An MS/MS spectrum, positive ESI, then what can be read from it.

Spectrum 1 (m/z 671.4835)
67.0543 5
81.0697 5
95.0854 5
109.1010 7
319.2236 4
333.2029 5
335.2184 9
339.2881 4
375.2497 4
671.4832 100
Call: Tentative composition C39H68NaO7+. It comes off at 578 s.
Fragment ions: 67.0543: C5H7+; 81.0697: C6H9+; 95.0854: C7H11+; 109.1010: C8H13+; 319.2236: C18H32NaO3+; 333.2029: C18H30NaO4+; 335.2184: C18H32NaO4+; 339.2881: C21H39O3+; 375.2497: C21H36NaO4+; 671.4832: C39H68NaO7+ precursor

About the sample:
Organism: Alternaria
Acquired on: Q Exactive
Run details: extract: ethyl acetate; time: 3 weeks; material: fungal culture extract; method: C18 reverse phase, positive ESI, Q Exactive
Title: Chemical and Genetic Fungal Diversity
